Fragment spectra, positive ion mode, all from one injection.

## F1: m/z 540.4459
85.100 52 C6H13+
89.059 107
111.117 42 C8H15+
117.090 74 C6H13O2+
133.085 275
133.109 46
141.165 50
152.006 46
166.083 45
177.108 270
180.117 44
193.123 43 C12H17O2+
197.223 80
221.136 49
241.245 39
256.839 43
283.182 46
285.282 79
287.194 39
309.982 41
327.204 82 C14H31O8+
329.308 80
395.247 50
435.365 41 C24H51O6+
436.359 54 C23H50NO6+
467.321 40
479.391 65 C26H55O7+
480.398 55
483.344 41
503.207 42
523.419 783 C28H59O8+
524.422 241
525.426 65
531.849 49
538.494 45
540.445 999 C28H62NO8+ (precursor)
Best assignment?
Tentative composition C28H62NO8+. Confidence 0.58. Eluted at 455 s.
Ranked candidates for C28H58O8 [M+NH4]+: CCCCCCCCCCCCCCOCCOCCOCCOCCOCCOCCOCCO: 38%; something else: 62%

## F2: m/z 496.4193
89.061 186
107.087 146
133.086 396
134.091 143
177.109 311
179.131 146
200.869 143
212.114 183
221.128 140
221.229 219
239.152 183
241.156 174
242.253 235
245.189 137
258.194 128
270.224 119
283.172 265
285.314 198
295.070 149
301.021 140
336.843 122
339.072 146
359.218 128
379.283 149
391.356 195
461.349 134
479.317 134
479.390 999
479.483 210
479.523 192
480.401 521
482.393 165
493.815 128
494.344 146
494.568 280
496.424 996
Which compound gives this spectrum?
Tentative composition C26H58NO7+. This scan alone may not settle the call. Some main peaks are unassigned, so the spectrum may be mixed. Eluted at 455 s.

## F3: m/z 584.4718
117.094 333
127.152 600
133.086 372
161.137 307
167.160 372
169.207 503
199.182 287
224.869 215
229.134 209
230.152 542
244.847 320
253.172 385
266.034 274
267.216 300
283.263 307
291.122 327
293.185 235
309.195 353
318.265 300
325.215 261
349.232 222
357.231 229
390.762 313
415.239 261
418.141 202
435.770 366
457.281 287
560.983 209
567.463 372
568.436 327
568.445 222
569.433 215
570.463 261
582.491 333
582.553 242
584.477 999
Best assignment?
Tentative composition C30H66NO9+. This scan alone may not settle the call. Some main peaks are unassigned, so the spectrum may be mixed. Eluted at 455 s.

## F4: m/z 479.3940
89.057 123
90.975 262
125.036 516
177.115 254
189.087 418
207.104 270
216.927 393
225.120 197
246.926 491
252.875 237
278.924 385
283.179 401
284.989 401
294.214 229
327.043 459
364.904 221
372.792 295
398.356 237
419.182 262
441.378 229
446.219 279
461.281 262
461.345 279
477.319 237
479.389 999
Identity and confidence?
Tentative composition C26H55O7+. This scan alone may not settle the call. Some main peaks are unassigned, so the spectrum may be mixed. Eluted at 457 s.

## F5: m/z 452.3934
83.090 53
85.099 52
105.105 52
107.075 67
127.143 46
133.085 168
141.160 54
177.113 43
195.126 56
196.121 48
197.100 56
239.148 300 C10H23O6+
241.251 75 C16H33O+
242.275 47
255.216 49
275.171 43
275.950 45
285.281 153
285.331 51
286.276 53
329.303 82
347.321 48
353.170 43
370.331 61 C22H44NO3+
385.327 47
407.349 54
408.333 40 C21H46NO6+
413.378 42
434.298 64
435.367 999 C24H51O6+
436.368 316
436.977 54
437.323 43
437.374 63
450.411 43
452.391 272 C24H54NO6+ (precursor)
What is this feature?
Tentative composition C24H54NO6+. Another ion of the same compound would help confirm this. Confidence 0.73. Eluted at 458 s.

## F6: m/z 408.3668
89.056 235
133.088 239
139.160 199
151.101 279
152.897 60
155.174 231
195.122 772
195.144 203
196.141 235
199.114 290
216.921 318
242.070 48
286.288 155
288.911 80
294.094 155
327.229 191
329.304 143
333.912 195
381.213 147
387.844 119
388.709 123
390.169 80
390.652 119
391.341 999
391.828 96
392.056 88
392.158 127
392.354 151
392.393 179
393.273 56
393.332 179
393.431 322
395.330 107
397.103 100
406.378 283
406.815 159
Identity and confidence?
Tentative composition C22H50NO5+. Some main peaks are unassigned, so the spectrum may be mixed. Eluted at 459 s.

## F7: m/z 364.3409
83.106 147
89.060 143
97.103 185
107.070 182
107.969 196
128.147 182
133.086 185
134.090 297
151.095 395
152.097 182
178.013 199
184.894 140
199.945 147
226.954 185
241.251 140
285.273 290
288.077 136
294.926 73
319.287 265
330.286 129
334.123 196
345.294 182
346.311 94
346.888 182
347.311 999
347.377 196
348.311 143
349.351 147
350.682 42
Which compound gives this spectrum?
Tentative composition C20H46NO4+. This scan alone may not settle the call. Some main peaks are unassigned, so the spectrum may be mixed. Eluted at 459 s.

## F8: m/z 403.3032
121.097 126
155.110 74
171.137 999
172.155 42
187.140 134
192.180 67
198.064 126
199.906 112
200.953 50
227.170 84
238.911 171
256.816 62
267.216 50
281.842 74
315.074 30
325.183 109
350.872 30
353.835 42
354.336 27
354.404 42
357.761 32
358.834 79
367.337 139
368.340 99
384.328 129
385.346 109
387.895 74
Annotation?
[M+H]+ of C22H42O6; best candidate, uncertain: Triethylene glycol bis(2-ethylhexanoate), CCCCC(CC)C(=O)OCCOCCOCCOC(=O)C(CC)CCCC. Some main peaks are unassigned, so the spectrum may be mixed. Eluted at 461 s.

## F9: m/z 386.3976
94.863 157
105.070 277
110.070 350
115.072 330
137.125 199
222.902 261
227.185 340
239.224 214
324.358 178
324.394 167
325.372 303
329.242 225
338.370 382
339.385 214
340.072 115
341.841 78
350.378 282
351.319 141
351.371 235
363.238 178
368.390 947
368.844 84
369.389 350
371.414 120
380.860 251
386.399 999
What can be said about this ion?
Tentative composition C24H52NO2+. Eluted at 462 s.

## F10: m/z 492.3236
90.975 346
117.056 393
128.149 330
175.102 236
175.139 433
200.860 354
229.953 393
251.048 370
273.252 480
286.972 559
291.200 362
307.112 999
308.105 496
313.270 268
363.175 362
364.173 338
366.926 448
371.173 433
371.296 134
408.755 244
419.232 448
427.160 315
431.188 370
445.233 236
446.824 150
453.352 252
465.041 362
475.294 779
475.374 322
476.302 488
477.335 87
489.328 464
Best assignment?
Tentative composition C28H47NO4P+. The call may need more than this one scan. Some main peaks are unassigned, so the spectrum may be mixed. Eluted at 464 s.

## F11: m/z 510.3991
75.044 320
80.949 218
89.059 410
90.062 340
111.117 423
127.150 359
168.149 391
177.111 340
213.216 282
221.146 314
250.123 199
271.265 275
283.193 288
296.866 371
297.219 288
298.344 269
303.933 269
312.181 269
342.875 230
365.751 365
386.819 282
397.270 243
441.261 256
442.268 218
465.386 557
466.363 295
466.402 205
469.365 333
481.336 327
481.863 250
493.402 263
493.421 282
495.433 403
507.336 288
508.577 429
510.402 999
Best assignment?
Tentative composition C26H56NO8+. The call may need more than this one scan. Some main peaks are unassigned, so the spectrum may be mixed. Eluted at 465 s.

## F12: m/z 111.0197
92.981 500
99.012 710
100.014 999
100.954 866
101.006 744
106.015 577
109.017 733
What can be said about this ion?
Tentative composition C2H8O3P+. This scan alone may not settle the call. Some main peaks are unassigned, so the spectrum may be mixed. Eluted at 467 s.

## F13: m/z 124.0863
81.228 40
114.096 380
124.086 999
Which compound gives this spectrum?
Tentative composition C6H10N3+. This scan alone may not settle the call. Eluted at 468 s.

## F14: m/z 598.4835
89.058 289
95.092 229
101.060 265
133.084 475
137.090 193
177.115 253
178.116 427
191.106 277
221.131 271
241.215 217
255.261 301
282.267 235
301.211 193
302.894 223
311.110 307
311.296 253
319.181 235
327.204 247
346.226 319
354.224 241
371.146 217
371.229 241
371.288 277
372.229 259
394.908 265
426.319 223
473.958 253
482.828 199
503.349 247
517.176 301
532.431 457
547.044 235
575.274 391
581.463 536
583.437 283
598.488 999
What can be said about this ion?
Tentative composition C31H68NO9+. This scan alone may not settle the call. Some main peaks are unassigned, so the spectrum may be mixed. Eluted at 472 s.

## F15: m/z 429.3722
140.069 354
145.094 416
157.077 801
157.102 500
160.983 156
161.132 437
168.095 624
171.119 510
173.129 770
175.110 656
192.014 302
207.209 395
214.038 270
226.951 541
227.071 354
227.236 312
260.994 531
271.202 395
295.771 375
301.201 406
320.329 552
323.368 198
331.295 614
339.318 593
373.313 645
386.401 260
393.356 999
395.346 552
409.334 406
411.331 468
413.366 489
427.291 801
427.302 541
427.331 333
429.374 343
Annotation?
Tentative composition C29H49O2+. Some main peaks are unassigned, so the spectrum may be mixed. Eluted at 473 s.

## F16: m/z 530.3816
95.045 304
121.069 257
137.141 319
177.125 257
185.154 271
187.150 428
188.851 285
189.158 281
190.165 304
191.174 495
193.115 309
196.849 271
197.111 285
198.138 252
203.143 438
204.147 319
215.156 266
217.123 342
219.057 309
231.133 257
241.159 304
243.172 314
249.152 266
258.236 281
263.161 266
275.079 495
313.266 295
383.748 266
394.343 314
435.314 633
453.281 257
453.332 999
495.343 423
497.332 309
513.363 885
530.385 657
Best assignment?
Tentative composition C32H52NO5+. This scan alone may not settle the call. Eluted at 473 s.

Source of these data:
Organism or sample type: Homo sapiens
Mass spectrometer: maXis
Study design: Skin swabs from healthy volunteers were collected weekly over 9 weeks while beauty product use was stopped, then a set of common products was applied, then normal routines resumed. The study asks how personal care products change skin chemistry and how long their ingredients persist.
Method: C18 positive ESI, maXis Q-TOF
Time: week 0.5
Material: skin swab, Foot
Clinical group: healthy
Treatment: personal products before study
Data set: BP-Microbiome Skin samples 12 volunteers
